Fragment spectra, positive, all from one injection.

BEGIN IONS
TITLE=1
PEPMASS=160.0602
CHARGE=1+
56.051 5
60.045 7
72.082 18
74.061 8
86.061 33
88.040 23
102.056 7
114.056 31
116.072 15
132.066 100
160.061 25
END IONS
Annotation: Small ions: 132.066 C5H10NO3+, 114.056 C5H8NO2+, 86.061 C4H8NO+. RT 868 s.

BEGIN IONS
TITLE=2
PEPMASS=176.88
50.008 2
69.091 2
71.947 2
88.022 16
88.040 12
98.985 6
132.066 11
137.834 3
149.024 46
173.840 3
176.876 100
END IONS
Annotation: Unknown. RT 996 s.

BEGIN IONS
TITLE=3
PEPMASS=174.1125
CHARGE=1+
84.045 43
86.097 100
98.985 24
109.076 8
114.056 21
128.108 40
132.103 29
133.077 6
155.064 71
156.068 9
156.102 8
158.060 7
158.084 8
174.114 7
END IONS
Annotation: Small ions: 128.108 C7H14NO+, 86.097 C5H12N+, 84.045 C4H6NO+. RT 185 s.

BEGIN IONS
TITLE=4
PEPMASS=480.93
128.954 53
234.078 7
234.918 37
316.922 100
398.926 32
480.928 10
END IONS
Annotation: Reads as inorganic or metal-containing ion. Estimated probability 0.80. RT 1035 s.

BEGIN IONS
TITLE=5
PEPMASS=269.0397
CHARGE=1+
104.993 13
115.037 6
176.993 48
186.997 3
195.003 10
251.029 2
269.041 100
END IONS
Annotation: No annotation. RT 721 s.

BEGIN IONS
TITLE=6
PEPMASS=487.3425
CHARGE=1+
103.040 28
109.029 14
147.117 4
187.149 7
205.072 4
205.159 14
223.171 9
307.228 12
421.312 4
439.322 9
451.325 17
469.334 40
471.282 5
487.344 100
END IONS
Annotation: Small ions: 147.117 C11H15+, 109.029 C6H5O2+, 103.040 C4H7O3+. RT 148 s.

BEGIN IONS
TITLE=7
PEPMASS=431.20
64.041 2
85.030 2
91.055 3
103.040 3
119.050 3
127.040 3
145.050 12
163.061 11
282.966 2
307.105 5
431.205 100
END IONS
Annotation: Small ions: 127.040 C6H7O3+, 91.055 C7H7+. RT 240 s.

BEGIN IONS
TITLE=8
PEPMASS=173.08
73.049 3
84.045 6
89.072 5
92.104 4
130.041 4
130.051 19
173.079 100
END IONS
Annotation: Small ions: 130.051 C5H8NO3+. RT 593 s.

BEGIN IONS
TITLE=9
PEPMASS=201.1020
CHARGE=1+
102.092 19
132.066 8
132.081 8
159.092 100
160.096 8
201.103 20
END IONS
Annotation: Small ions: 159.092 C10H11N2+, 132.081 C9H10N+, 132.066 C5H10NO3+. RT 354 s.

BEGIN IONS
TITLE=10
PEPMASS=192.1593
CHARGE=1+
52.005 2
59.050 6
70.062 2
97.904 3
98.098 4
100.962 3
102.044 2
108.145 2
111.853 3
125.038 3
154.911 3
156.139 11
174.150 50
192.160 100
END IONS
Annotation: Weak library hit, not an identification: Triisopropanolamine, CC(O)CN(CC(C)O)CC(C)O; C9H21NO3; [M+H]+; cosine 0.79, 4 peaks. Small ions: 174.150 C9H20NO2+. RT 274 s.

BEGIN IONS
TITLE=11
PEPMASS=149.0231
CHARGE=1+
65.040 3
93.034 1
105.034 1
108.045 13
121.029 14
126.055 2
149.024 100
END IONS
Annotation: Small ions: 93.034 C6H5O+. RT 310 s.

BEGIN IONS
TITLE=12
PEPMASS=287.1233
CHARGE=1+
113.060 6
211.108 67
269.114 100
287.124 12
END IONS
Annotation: Small ions: 113.060 C6H9O2+. RT 870 s.

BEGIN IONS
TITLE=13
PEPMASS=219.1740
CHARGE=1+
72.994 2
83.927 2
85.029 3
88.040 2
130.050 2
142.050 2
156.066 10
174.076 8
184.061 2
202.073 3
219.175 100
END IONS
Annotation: No confident match or formula. RT 903 s.

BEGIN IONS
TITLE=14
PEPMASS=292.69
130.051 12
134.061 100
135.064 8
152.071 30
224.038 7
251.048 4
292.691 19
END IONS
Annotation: Unassigned. RT 358 s.

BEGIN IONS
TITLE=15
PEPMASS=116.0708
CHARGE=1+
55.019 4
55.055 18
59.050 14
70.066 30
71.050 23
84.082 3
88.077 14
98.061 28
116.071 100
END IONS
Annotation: Small ions: 98.061 C5H8NO+, 88.077 C4H10NO+, 84.082 C5H10N+. RT 152 s.

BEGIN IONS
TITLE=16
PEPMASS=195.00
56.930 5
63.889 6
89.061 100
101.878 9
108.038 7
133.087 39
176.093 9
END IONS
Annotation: No confident match or formula. RT 857 s.

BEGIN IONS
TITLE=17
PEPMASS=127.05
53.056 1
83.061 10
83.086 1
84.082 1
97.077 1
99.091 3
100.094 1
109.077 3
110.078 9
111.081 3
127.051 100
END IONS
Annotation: Small ions: 83.061 C4H7N2+. RT 449 s.

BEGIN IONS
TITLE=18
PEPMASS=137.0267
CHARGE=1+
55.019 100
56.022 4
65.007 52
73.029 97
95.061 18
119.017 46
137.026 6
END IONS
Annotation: Unknown. RT 535 s.

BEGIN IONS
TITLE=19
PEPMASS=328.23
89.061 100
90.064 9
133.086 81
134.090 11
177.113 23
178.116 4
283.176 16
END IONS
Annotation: Small ions: 89.061 C4H9O2+. RT 93 s.

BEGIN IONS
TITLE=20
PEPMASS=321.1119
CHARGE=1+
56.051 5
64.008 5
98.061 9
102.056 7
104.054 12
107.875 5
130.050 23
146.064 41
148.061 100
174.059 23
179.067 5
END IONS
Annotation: Small ions: 130.050 C5H8NO3+, 98.061 C5H8NO+. RT 674 s.

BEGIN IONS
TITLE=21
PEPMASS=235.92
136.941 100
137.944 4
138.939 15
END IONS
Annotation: Reads as inorganic or metal-containing ion. Estimated probability 0.80. RT 969 s.

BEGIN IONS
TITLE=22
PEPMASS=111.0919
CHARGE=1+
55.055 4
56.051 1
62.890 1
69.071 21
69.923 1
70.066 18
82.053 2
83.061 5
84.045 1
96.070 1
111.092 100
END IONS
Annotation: Small ions: 83.061 C4H7N2+. RT 412 s.

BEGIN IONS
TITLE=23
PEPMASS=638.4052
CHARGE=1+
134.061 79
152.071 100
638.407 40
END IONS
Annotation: Small ions: 152.071 C8H10NO2+. RT 358 s.

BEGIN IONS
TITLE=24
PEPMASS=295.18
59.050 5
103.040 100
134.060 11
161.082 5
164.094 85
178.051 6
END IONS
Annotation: Small ions: 103.040 C4H7O3+. RT 150 s.

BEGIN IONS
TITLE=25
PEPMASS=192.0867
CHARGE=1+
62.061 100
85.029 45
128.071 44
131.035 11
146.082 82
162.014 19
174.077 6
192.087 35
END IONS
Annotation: Small ions: 146.082 C6H12NO3+, 128.071 C6H10NO2+, 85.029 C4H5O2+. RT 589 s.

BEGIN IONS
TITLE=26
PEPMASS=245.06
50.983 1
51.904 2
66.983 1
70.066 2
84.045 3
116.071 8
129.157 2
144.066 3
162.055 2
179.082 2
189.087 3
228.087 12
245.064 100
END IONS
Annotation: Small ions: 144.066 C6H10NO3+, 116.071 C5H10NO2+, 84.045 C4H6NO+. RT 738 s.

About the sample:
Organism: Solirubrobacter_sp
Acquired on: Q Exactive
Preparation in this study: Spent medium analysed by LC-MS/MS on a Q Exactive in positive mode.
Run details: strain: URHD0082; method: Q Exactive, positive mode, LC-MS/MS; treatment: bacterial isolate incubation in plant exudates; material: spent medium
Data set: Avena isolates exudates uptake
MassIVE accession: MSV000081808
